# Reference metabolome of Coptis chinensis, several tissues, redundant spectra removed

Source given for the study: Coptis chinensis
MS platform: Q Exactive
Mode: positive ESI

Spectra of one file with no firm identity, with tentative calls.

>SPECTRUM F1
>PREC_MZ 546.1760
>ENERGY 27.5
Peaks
294.0763; 5.9 [C17H12NO4+]
319.0838; 3.9
320.0913; 17.5 [C19H14NO4+]
323.1151; 4.2
334.1070; 7.8 [C20H16NO4+]
336.1226; 6.7 [C20H18NO4+]
366.0990; 10.6 [C20H16NO6+ (C10H12O3 lost)]
470.1223; 4.9 [C27H20NO7+ (C3H8O2 lost)]
483.0925; 6.4
486.1183; 21.5 [C27H20NO8+ (C3H8O lost)]
498.1182; 72.4 [C28H20NO8+ (C2H8O lost)]
501.1393; 8.5
513.1404; 8.4 [C29H23NO8+•]
546.1746; 100.0 [C30H28NO9+ precursor]
//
[M+H]+ of C30H27NO9; a weak lead is Lamellarin T, COc1ccc(-c2c3n(c4c(=O)oc5cc(O)c(OC)cc5c24)CCc2c-3cc(OC)c(OC)c2OC)cc1O or something close to it.

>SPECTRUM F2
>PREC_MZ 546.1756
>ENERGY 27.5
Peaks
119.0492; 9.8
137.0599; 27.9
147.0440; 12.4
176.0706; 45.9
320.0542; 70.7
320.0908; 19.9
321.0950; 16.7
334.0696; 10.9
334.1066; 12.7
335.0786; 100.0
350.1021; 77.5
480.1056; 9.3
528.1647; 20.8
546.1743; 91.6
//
Precursor loses H2O to 528.1647. Tentative formulas, best first: C28H29NNaO9+ (score 0.18, explains 97%). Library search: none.

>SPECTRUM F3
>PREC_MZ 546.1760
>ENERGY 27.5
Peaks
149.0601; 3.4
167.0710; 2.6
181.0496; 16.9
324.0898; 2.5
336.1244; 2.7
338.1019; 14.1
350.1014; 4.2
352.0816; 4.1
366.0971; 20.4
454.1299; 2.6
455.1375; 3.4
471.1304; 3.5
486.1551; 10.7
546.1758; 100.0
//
Precursor loses C2H4O2 to 486.1551. Fragments with one fitting formula: 167.0710 C9H11O3+. No confident formula. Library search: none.

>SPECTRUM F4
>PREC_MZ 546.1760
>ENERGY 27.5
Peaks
294.0763; 5.9 [C17H12NO4+]
319.0838; 3.9
320.0913; 17.5 [C19H14NO4+]
323.1151; 4.2
334.1070; 7.8 [C20H16NO4+]
336.1226; 6.7 [C20H18NO4+]
366.0990; 10.6 [C20H16NO6+ (C10H12O3 lost)]
470.1223; 4.9 [C27H20NO7+ (C3H8O2 lost)]
483.0925; 6.4
486.1183; 21.5 [C27H20NO8+ (C3H8O lost)]
498.1182; 72.4 [C28H20NO8+ (C2H8O lost)]
501.1393; 8.5
513.1404; 8.4 [C29H23NO8+•]
546.1746; 100.0 [C30H28NO9+ precursor]
//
[M+H]+ of C30H27NO9; a weak lead is Lamellarin T, COc1ccc(-c2c3n(c4c(=O)oc5cc(O)c(OC)cc5c24)CCc2c-3cc(OC)c(OC)c2OC)cc1O or something close to it. Likely class: Pyrroles.

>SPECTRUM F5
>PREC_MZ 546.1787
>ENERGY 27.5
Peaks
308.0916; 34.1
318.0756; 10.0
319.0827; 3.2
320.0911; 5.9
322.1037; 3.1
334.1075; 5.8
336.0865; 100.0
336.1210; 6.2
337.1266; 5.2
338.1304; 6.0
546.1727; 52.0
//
Tentative formulas, best first: C27H32NO9S+ (score 0.72, explains 100%). The first would be C27H31NO9S as [M+H]+. Assuming C27H32NO9S+: fragments: 337.1266 C21H21O2S+, 336.0865 C19H14NO5+, 334.1075 C20H16NO4+, 320.0911 C19H14NO4+, 318.0756 C19H12NO4+, 308.0916 C18H14NO4+. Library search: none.

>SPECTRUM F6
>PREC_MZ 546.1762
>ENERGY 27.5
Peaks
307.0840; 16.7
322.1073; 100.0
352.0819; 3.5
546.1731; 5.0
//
Tentative formulas, best first: C30H28NO9+ (score 0.62, explains 100%). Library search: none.

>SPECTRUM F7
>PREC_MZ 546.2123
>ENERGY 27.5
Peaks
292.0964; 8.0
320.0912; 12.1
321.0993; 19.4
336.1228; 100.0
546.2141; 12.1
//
Tentative formulas, best first: C31H32NO8+ (score 0.72, explains 100%). The first would be C31H31NO8 as [M+H]+. Assuming C31H32NO8+: peaks explained: 336.1228 C20H18NO4+, 320.0912 C19H14NO4+, 292.0964 C18H14NO3+. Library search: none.

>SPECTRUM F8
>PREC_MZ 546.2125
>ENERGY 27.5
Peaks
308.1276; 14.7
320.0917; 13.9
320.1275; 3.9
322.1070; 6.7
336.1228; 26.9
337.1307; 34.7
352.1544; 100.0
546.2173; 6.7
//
Tentative formulas, best first: C31H32NO8+ (score 0.72, explains 100%). The first would be C31H31NO8 as [M+H]+. Assuming C31H32NO8+: main product ions: 352.1544 C21H22NO4+, 336.1228 C20H18NO4+, 322.1070 C19H16NO4+, 320.0917 C19H14NO4+, 308.1276 C19H18NO3+. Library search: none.

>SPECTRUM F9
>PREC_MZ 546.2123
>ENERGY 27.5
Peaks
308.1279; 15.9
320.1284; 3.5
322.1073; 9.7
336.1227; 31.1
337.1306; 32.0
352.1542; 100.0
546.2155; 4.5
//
Tentative formulas, best first: C31H32NO8+ (score 0.74, explains 100%). The first would be C31H31NO8 as [M+H]+. Assuming C31H32NO8+: assigned ions: 352.1542 C21H22NO4+, 336.1227 C20H18NO4+, 322.1073 C19H16NO4+, 308.1279 C19H18NO3+. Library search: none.

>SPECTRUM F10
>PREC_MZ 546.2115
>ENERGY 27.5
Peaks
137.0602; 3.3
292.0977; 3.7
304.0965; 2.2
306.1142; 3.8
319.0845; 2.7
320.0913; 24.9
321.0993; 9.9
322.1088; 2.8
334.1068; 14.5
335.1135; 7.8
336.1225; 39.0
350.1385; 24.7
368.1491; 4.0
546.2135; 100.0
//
Tentative formulas, best first: C31H32NO8+ (score 0.59, explains 96%). The first would be C31H31NO8 as [M+H]+. Assuming C31H32NO8+: peaks explained: 368.1491 C21H22NO5+, 350.1385 C21H20NO4+, 336.1225 C20H18NO4+, 335.1135 C17H19O7+, 334.1068 C20H16NO4+, 322.1088 C19H16NO4+, 320.0913 C19H14NO4+, 304.0965 C19H14NO3+, 292.0977 C18H14NO3+, 137.0602 C8H9O2+. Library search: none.

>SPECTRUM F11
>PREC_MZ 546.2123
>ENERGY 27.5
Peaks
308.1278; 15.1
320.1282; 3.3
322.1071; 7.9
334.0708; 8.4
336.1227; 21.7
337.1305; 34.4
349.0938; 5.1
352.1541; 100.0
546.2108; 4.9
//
Tentative formulas, best first: C31H32NO8+ (score 0.74, explains 100%). The first would be C31H31NO8 as [M+H]+. Assuming C31H32NO8+: main product ions: 352.1541 C21H22NO4+, 336.1227 C20H18NO4+, 334.0708 C19H12NO5+, 322.1071 C19H16NO4+, 308.1278 C19H18NO3+. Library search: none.

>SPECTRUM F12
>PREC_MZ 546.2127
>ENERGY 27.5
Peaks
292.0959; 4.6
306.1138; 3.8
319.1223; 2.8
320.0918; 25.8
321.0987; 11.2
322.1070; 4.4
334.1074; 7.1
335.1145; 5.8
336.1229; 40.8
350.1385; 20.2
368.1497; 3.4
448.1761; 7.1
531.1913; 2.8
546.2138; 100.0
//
Tentative formulas, best first: C31H32NO8+ (score 0.66, explains 96%). The first would be C31H31NO8 as [M+H]+. Assuming C31H32NO8+: peaks explained: 448.1761 C26H26NO6+, 368.1497 C21H22NO5+, 350.1385 C21H20NO4+, 336.1229 C20H18NO4+, 334.1074 C20H16NO4+, 322.1070 C19H16NO4+, 320.0918 C19H14NO4+, 306.1138 C19H16NO3+, 292.0959 C18H14NO3+. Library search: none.

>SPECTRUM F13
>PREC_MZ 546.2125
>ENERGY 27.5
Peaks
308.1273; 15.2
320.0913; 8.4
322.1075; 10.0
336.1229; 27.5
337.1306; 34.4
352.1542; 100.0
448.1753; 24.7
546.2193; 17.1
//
Tentative formulas, best first: C31H32NO8+ (score 0.73, explains 97%). The first would be C31H31NO8 as [M+H]+. Assuming C31H32NO8+: main product ions: 448.1753 C26H26NO6+, 352.1542 C21H22NO4+, 336.1229 C20H18NO4+, 322.1075 C19H16NO4+, 320.0913 C19H14NO4+, 308.1273 C19H18NO3+. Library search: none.

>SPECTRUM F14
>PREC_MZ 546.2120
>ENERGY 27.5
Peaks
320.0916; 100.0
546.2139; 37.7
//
Tentative formulas, best first: C31H32NO8+ (score 0.71, explains 100%). The first would be C31H31NO8 as [M+H]+. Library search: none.

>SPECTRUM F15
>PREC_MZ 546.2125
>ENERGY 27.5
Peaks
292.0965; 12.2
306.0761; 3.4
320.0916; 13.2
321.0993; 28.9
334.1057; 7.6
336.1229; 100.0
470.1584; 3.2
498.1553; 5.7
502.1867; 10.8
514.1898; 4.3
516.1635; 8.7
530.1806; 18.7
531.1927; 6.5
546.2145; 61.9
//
Tentative formulas, best first: C31H32NO8+ (score 0.61, explains 90%). The first would be C31H31NO8 as [M+H]+. Assuming C31H32NO8+: assigned ions: 530.1806 C30H28NO8+, 516.1635 C29H26NO8+, 502.1867 C29H28NO7+, 498.1553 C29H24NO7+, 336.1229 C20H18NO4+, 320.0916 C19H14NO4+, 292.0965 C18H14NO3+. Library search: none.

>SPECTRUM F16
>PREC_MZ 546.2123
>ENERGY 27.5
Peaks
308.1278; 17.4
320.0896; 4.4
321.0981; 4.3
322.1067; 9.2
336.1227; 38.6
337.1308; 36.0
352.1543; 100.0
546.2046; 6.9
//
Tentative formulas, best first: C31H32NO8+ (score 0.72, explains 96%). The first would be C31H31NO8 as [M+H]+. Assuming C31H32NO8+: fragments: 352.1543 C21H22NO4+, 336.1227 C20H18NO4+, 322.1067 C19H16NO4+, 321.0981 C16H17O7+, 308.1278 C19H18NO3+. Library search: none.

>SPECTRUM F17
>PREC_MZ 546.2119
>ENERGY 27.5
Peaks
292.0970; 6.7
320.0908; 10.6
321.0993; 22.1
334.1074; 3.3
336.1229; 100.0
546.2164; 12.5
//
Tentative formulas, best first: C31H32NO8+ (score 0.71, explains 100%). The first would be C31H31NO8 as [M+H]+. Assuming C31H32NO8+: peaks explained: 336.1229 C20H18NO4+, 320.0908 C19H14NO4+, 292.0970 C18H14NO3+. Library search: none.

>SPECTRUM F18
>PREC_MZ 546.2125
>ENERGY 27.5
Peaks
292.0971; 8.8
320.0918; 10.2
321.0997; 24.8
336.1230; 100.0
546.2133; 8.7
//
Tentative formulas, best first: C31H32NO8+ (score 0.73, explains 100%). The first would be C31H31NO8 as [M+H]+. Assuming C31H32NO8+: fragment formulas: 336.1230 C20H18NO4+, 320.0918 C19H14NO4+, 292.0971 C18H14NO3+. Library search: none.

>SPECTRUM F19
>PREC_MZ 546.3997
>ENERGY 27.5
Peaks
67.0550; 41.9 [C5H7+]
69.0345; 35.1 [C4H5O+]
69.0707; 45.4 [C5H9+]
81.0342; 81.9 [C5H5O+]
81.0705; 52.3 [C6H9+]
83.0862; 42.4 [C6H11+]
95.0860; 61.0 [C7H11+]
109.0286; 35.6 [C6H5O2+]
109.1016; 36.7 [C8H13+]
121.1014; 49.4 [C9H13+]
373.2736; 38.3
391.2836; 79.1
409.2951; 100.0
427.3052; 39.1 [C24H43O6+ (C5H13NO2 lost)]
//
Ion C29H56NO8+, likely [M+NH4]+ of C29H52O8; structure open.

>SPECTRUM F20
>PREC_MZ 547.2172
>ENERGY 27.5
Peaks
85.0291; 16.5 [C4H5O2+]
166.0626; 19.7 [C9H10O3+•]
175.0754; 43.7 [C11H11O2+]
181.0859; 100.0 [C10H13O3+]
187.0753; 19.2 [C12H11O2+]
199.0761; 14.4 [C13H11O2+]
205.0859; 15.7 [C12H13O3+]
207.1017; 16.8 [C12H15O3+]
321.1129; 12.6 [C20H17O4+]
324.1353; 9.8
336.1352; 10.7 [C21H20O4+•]
340.1302; 15.1 [C20H20O5+•]
355.1543; 40.5 [C21H23O5+ (C7H12O6 lost)]
367.1537; 34.8 [C22H23O5+ (C6H12O6 lost)]
//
[M+H-H2O]+ of C28H36O12; a weak lead is Woorenoside I, COc1cc(C2Oc3c(OC)cc(C=CCOC4OC(CO)C(O)C(O)C4O)cc3C2CO)cc(OC)c1OC or something close to it.

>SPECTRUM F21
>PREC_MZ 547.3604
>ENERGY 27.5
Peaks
55.0552; 0.9 [C4H7+]
67.0550; 4.5 [C5H7+]
69.0708; 1.0 [C5H9+]
81.0705; 5.3 [C6H9+]
83.0860; 1.4 [C6H11+]
93.0704; 1.4 [C7H9+]
95.0861; 3.4 [C7H11+]
107.0863; 1.2 [C8H11+]
133.1020; 1.2 [C10H13+]
145.1006; 1.0 [C11H13+]
147.1167; 1.0 [C11H15+]
211.0942; 5.2 [C9H16NaO4+]
529.3875; 4.1
547.3595; 100.0 [C30H52NaO7+ precursor]
//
Best ion formula, uncertain: C30H52NaO7+.

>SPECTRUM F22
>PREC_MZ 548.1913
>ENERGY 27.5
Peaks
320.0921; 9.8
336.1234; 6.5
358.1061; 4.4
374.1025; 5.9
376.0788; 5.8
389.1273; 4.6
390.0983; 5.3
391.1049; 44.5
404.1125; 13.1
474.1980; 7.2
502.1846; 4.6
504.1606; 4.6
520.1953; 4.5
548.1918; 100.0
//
Precursor loses CO to 520.1953. Tentative formulas, best first: C30H30NO9+ (score 0.86, explains 90%). The first would be C30H29NO9 as [M+H]+. Assuming C30H30NO9+: main product ions: 520.1953 C29H30NO8+, 502.1846 C29H28NO7+, 404.1125 C23H18NO6+, 390.0983 C22H16NO6+, 374.1025 C22H16NO5+, 336.1234 C20H18NO4+, 320.0921 C19H14NO4+. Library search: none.

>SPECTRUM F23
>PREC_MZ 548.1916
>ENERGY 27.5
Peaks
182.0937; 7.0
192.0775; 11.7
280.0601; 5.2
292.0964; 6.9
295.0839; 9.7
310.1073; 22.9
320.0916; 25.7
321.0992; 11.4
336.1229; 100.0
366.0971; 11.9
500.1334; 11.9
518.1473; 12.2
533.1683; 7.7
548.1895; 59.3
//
Tentative formulas, best first: C30H30NO9+ (score 0.66, explains 90%). The first would be C30H29NO9 as [M+H]+. Assuming C30H30NO9+: assigned ions: 500.1334 C28H22NO8+, 366.0971 C20H16NO6+, 336.1229 C20H18NO4+, 320.0916 C19H14NO4+, 310.1073 C18H16NO4+, 292.0964 C18H14NO3+, 280.0601 C16H10NO4+. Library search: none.

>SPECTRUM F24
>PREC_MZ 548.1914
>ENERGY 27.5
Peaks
334.1075; 3.5
472.1410; 5.0 [C27H22NO7+ (C3H8O2 lost)]
482.1222; 4.0 [C28H20NO7+ (C2H10O2 lost)]
485.1085; 7.2
488.1337; 16.8 [C27H22NO8+ (C3H8O lost)]
500.1339; 92.0 [C28H22NO8+ (C2H8O lost)]
503.1576; 10.1 [C28H25NO8+•]
515.1576; 14.6 [C29H25NO8+•]
548.1907; 100.0 [C30H30NO9+ precursor]
//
Ion C30H30NO9+, likely [M+H]+ of C30H29NO9; structure open.
Possible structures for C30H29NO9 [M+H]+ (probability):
  7% COc1ccc(-c2c3c4c(oc(=O)c3n3ccc5c(OC)c(OC)c(OC)cc5c23)CC(O)C(OC)C4)cc1O
  3% COc1c(N)c2c(=O)cc(OC)c3c4c(OC)cc(=O)c5c(O)c(OC)c(CC(C)=O)c(c(c1CC(C)O)c23)c54 (in silico)
  90% something else

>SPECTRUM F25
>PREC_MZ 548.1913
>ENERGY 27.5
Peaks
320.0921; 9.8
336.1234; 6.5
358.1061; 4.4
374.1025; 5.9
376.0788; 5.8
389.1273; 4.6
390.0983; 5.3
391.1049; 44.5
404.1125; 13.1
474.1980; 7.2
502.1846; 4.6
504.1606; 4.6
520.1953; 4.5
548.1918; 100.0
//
Precursor loses CO to 520.1953. Tentative formulas, best first: C30H30NO9+ (score 0.86, explains 90%). The first would be C30H29NO9 as [M+H]+. Assuming C30H30NO9+: peaks explained: 520.1953 C29H30NO8+, 502.1846 C29H28NO7+, 404.1125 C23H18NO6+, 390.0983 C22H16NO6+, 374.1025 C22H16NO5+, 336.1234 C20H18NO4+, 320.0921 C19H14NO4+. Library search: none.

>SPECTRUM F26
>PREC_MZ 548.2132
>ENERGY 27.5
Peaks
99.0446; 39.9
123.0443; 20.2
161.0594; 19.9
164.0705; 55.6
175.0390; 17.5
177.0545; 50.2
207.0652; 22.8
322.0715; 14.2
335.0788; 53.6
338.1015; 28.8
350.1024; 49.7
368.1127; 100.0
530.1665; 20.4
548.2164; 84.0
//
Fragments with one fitting formula: 123.0443 C7H7O2+, 99.0446 C5H7O2+. No confident formula. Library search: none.

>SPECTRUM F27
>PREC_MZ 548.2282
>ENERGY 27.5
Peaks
320.0917; 100.0 [C19H14NO4+]
548.2275; 37.7 [C31H34NO8+ precursor]
//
Best ion formula, uncertain: C31H34NO8+.

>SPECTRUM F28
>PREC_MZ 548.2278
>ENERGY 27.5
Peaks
320.0917; 100.0 [C19H14NO4+]
548.2285; 37.9 [C31H34NO8+ precursor]
//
Best ion formula, uncertain: C31H34NO8+.

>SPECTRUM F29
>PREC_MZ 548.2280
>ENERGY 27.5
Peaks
292.0965; 3.5
320.0918; 100.0 [C19H14NO4+]
336.1227; 3.3
548.2277; 35.0 [C31H34NO8+ precursor]
//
Best ion formula, uncertain: C31H34NO8+.
